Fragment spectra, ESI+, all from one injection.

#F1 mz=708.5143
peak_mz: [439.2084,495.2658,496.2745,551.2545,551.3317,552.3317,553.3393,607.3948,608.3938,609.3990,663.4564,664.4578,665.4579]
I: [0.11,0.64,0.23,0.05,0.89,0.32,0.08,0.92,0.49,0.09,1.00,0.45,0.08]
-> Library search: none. Candidate ion formulas, none certain: C51H66NO+ 0.19. Mass differences fit C2H7N to 663.4564. tR 706 s.

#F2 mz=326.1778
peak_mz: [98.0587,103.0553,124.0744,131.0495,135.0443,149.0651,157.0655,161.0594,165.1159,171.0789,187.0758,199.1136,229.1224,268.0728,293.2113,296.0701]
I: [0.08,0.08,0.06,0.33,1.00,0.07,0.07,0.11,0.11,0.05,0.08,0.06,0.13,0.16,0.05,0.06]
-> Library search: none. Candidate ion formulas, none certain: C17H28NO3S+ 0.18. tR 405 s.

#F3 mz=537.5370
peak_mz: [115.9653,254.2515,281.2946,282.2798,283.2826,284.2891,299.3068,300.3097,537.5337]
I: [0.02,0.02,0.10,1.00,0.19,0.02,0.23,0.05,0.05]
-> Tentatively N-[2-(hexadecanoylamino)ethyl]hexadecanamide, CCCCCCCCCCCCCCCC(=O)NCCNC(=O)CCCCCCCCCCCCCCC or a related isomer (C34H68N2O2, [M+H]+). Likely class: Fatty Acyls. tR 715 s.
Ranked candidates for C34H68N2O2 [M+H]+: N-[2-(hexadecanoylamino)ethyl]hexadecanamide, CCCCCCCCCCCCCCCC(=O)NCCNC(=O)CCCCCCCCCCCCCCC: 68%; other: 32%
Peak formulas, by exact mass: m/z 281.2946 C18H37N2+; m/z 282.2798 C18H36NO+; m/z 299.3068 C18H39N2O+; m/z 537.5337 precursor

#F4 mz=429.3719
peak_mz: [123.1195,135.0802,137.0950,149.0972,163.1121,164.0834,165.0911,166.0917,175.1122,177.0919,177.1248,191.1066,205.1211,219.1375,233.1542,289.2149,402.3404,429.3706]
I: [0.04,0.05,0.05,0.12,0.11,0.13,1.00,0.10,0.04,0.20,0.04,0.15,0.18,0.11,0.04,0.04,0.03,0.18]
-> Ion C29H49O2+, likely [M+H]+ of C29H48O2; structure open. Likely class: Prenol lipids. tR 794 s.
Ranked candidates for C29H48O2 [M+H]+: C=C(C)CCCC(C)CCCC(C)CCCC1(C)CCc2c(C)c(O)c(C)c(C)c2O1: 30%; C=C(C)C(CCC(C)CCCC(C)C)CCC1(C)CCc2c(C)c(O)c(C)c(C)c2O1: 3%; other: 67%
Peak formulas, by exact mass: m/z 135.0802 C9H11O+; m/z 163.1121 C11H15O+; m/z 164.0834 C10H12O2+•; m/z 165.0911 C10H13O2+; m/z 177.0919 C11H13O2+; m/z 191.1066 C12H15O2+; m/z 219.1375 C14H19O2+; m/z 429.3706 precursor

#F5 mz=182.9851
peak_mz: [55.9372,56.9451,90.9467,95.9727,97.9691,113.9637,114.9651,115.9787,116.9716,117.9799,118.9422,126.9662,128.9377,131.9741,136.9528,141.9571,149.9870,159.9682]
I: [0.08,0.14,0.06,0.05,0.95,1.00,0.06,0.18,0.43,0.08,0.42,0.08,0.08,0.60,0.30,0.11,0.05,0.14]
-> Reads as inorganic or metal-containing ion. tR 800 s.

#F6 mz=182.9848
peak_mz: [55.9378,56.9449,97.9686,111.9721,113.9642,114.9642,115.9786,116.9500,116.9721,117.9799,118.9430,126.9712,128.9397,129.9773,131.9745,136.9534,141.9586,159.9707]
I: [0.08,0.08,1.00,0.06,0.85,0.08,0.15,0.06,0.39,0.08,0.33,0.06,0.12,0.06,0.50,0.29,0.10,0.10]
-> Reads as inorganic or metal-containing ion. tR 805 s.

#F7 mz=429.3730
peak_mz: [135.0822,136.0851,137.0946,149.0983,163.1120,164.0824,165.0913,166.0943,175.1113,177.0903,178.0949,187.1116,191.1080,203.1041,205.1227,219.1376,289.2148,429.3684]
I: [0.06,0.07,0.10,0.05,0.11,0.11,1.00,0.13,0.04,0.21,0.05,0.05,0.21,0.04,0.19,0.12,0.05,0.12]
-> Ion formula C29H49O2+; adduct and structure open. Likely class: Prenol lipids. A better scan would help confirm this. tR 601 s.
Ranked candidates for C29H48O2 [M+H]+: C=C(C)CCCC(C)CCCC(C)CCCC1(C)CCc2c(C)c(O)c(C)c(C)c2O1: 30%; C=C(C)C(CCC(C)CCCC(C)C)CCC1(C)CCc2c(C)c(O)c(C)c(C)c2O1: 3%; other: 67%
Peak formulas, by exact mass: m/z 163.1120 C11H15O+; m/z 164.0824 C10H12O2+•; m/z 165.0913 C10H13O2+; m/z 177.0903 C11H13O2+; m/z 187.1116 C13H15O+; m/z 205.1227 C13H17O2+; m/z 219.1376 C14H19O2+; m/z 429.3684 precursor

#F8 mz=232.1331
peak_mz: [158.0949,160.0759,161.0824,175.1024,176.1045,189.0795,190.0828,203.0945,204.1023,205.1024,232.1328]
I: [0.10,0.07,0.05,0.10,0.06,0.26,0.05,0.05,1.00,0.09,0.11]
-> Ion formula probably C14H18NO2+. This ion alone may not settle the call. tR 315 s.
Peak formulas, by exact mass: m/z 160.0759 C10H10NO+ (C4H8O lost); m/z 189.0795 C11H11NO2+•; m/z 204.1023 C12H14NO2+ (C2H4 lost); m/z 232.1328 precursor

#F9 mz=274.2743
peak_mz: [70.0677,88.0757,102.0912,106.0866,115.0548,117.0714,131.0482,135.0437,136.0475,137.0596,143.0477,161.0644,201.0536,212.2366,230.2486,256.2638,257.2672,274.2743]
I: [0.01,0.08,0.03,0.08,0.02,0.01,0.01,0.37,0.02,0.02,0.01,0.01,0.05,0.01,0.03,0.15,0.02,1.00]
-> Ion formula C16H36NO2+; adduct and structure open. tR 347 s.

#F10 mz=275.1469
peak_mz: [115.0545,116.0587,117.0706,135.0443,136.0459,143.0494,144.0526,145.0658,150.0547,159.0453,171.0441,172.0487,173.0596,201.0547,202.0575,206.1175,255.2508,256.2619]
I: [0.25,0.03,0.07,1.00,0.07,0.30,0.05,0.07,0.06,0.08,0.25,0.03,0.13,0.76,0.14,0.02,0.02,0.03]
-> Ion formula probably C16H20NO3+. What was isolated is the M+1 isotope of that ion. tR 352 s.

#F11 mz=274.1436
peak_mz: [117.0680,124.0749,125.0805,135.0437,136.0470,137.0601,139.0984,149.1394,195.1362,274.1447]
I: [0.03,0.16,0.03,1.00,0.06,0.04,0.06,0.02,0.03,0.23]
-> Ion formula C16H20NO3+; adduct and structure open. A better scan would help confirm this. tR 329 s.
Peak formulas, by exact mass: m/z 124.0749 C7H10NO+; m/z 135.0437 C8H7O2+; m/z 137.0601 C8H9O2+; m/z 274.1447 precursor

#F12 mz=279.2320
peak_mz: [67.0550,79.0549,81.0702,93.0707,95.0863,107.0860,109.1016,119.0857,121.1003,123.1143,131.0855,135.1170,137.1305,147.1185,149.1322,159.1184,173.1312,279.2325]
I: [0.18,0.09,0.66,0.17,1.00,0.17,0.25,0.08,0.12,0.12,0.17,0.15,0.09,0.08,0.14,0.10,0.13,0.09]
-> Likely the lipid FA 18:3 (C18H30O2, [M+H]+). tR 422 s.
Peak formulas, by exact mass: m/z 67.0550 C5H7+; m/z 79.0549 C6H7+; m/z 81.0702 C6H9+; m/z 93.0707 C7H9+; m/z 95.0863 C7H11+; m/z 107.0860 C8H11+; m/z 109.1016 C8H13+; m/z 119.0857 C9H11+; m/z 121.1003 C9H13+; m/z 131.0855 C10H11+; m/z 135.1170 C10H15+; m/z 149.1322 C11H17+; m/z 279.2325 precursor

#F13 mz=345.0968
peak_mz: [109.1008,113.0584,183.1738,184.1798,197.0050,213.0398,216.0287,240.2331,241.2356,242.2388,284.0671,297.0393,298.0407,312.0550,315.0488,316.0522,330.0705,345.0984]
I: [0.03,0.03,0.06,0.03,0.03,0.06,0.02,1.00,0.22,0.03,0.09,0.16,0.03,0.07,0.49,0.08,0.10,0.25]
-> Ion formula C18H17O7+; adduct and structure open. Some main peaks are unassigned, so the spectrum may be mixed. tR 341 s.

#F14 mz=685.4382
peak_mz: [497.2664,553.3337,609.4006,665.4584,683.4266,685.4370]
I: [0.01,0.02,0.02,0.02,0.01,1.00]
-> Ion formula probably C42H63NaO4P+. This ion alone may not settle the call. tR 707 s.

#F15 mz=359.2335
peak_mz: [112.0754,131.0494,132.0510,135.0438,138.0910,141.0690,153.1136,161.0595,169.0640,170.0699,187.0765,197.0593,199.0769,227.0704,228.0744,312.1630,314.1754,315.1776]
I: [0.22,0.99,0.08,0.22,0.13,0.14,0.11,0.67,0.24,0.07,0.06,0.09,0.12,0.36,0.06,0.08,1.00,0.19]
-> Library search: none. Candidate ion formulas, none certain: C21H31N2O3+ 0.19. Mass differences fit C2H7N to 314.1754. Fragments with one fitting formula: 153.1136 C7H13N4+, 112.0754 C6H10NO+. tR 390 s.

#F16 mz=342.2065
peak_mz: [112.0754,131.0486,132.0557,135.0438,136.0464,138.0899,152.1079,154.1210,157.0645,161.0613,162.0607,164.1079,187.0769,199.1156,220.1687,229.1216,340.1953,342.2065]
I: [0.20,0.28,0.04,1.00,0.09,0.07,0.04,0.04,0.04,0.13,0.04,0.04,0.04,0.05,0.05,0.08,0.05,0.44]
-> Ion formula C21H28NO3+; adduct and structure open. Likely class: Benzodioxoles. A better scan would help confirm this. tR 429 s.
Peak formulas, by exact mass: m/z 112.0754 C6H10NO+; m/z 131.0486 C9H7O+; m/z 135.0438 C8H7O2+; m/z 157.0645 C11H9O+; m/z 164.1079 C10H14NO+; m/z 229.1216 C15H17O2+; m/z 342.2065 precursor

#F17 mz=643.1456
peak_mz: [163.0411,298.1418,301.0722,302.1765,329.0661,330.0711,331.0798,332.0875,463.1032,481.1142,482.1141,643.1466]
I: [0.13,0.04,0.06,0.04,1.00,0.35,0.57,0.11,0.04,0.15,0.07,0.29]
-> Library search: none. Candidate ion formulas, none certain: C32H29ClN2NaO9+ 0.09. tR 375 s.

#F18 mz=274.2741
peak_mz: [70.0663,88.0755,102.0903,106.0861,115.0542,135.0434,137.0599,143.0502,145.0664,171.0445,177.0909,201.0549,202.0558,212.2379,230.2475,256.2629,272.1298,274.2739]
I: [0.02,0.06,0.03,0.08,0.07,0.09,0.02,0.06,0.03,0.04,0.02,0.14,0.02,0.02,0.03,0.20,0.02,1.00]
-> Ion formula C16H36NO2+; adduct and structure open. tR 344 s.

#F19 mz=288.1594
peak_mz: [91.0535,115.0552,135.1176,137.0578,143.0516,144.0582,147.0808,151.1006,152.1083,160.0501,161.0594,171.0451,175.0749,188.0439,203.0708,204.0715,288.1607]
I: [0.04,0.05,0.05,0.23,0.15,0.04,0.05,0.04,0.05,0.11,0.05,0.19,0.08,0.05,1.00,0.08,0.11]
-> Ion formula probably C17H22NO3+. This ion alone may not settle the call. tR 320 s.
Peak formulas, by exact mass: m/z 91.0535 C7H7+; m/z 115.0552 C9H7+; m/z 135.1176 C10H15+; m/z 147.0808 C10H11O+; m/z 161.0594 C10H9O2+; m/z 171.0451 C11H7O2+; m/z 175.0749 C11H11O2+; m/z 203.0708 C12H11O3+ (C5H11N lost); m/z 288.1607 precursor

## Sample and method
Source given for the study: food metagenome
Acquired on: maXis
Preparation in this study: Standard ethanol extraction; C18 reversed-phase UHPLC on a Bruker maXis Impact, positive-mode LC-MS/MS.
Material: cajun seasoning
Method: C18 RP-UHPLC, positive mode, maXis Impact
Extract: ethanol
Project: GFOP - Food - Plate10 complex condiments
